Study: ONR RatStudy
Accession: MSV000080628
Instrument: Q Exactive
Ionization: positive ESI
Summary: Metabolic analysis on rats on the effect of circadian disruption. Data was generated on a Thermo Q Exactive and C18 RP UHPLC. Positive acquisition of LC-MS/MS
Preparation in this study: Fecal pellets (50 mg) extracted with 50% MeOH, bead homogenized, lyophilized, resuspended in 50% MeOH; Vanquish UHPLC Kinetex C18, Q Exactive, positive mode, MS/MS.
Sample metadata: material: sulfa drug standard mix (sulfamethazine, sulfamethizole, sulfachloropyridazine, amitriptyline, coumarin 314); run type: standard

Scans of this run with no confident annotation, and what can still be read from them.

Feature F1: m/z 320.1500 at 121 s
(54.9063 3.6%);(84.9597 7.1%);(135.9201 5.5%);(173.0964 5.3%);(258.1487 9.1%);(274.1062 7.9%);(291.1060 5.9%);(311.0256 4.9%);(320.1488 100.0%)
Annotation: Ion formula C17H22NO5+; adduct and structure open. A better scan would help confirm this.

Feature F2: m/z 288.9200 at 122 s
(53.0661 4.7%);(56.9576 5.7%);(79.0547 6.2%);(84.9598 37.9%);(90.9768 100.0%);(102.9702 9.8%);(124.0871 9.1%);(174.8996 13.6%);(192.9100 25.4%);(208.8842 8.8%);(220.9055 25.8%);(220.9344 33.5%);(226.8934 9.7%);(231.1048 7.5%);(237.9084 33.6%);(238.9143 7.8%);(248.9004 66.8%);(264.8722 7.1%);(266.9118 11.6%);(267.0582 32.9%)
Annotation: Likely inorganic or metal-containing ion.

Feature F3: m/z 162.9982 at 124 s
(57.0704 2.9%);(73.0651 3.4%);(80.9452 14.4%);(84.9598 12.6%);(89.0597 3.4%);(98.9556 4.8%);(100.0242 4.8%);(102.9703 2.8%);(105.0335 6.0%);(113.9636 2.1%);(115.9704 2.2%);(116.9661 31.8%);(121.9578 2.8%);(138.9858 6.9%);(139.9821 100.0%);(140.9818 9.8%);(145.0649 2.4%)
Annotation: Likely inorganic or metal-containing ion.

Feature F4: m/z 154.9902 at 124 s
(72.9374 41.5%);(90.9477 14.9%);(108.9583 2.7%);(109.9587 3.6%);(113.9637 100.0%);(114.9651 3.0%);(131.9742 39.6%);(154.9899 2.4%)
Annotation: Likely inorganic or metal-containing ion.

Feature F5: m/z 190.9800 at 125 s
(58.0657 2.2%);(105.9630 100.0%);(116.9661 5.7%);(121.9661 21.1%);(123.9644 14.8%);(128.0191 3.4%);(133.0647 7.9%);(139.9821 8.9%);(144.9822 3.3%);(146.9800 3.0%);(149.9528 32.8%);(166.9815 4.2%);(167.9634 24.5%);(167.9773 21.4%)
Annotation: Likely inorganic or metal-containing ion.

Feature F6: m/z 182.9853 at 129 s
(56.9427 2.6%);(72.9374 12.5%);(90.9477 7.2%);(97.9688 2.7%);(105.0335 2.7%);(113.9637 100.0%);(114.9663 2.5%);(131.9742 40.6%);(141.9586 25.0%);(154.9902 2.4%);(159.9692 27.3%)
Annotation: Likely inorganic or metal-containing ion.

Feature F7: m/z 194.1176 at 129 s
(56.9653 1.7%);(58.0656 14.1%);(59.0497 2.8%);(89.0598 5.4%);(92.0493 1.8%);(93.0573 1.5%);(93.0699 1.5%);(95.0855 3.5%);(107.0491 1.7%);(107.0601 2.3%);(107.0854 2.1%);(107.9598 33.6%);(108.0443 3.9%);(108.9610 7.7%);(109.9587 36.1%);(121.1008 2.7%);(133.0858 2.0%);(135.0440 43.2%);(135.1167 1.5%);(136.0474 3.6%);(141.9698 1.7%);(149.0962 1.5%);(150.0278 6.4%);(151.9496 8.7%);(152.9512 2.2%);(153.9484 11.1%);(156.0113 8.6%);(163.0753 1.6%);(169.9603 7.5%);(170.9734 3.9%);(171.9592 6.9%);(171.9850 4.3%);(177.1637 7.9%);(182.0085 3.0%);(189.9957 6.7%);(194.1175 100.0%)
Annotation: Likely formula C11H15NO2 ([M+H]+, ion C11H16NO2+).

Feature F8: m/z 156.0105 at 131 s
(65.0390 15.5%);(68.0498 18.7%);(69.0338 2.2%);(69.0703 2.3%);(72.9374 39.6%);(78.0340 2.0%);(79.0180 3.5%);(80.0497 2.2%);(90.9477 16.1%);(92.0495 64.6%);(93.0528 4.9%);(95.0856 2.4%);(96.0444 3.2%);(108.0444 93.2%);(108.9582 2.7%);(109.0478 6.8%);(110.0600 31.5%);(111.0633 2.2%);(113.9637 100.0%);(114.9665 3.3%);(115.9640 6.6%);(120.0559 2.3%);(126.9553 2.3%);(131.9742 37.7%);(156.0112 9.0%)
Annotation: Likely formula C6H5NO2S ([M+H]+, ion C6H6NO2S+).
Assigned peaks: 156.0112: C6H6NO2S+ precursor; 113.9637: C3NO2S+ loss of C3H6; 108.0444: C6H6NO+ loss of OS; 92.0495: C6H6N+ loss of O2S; 68.0498: C4H6N+ loss of C2O2S; 65.0390: C5H5+ loss of CHNO2S
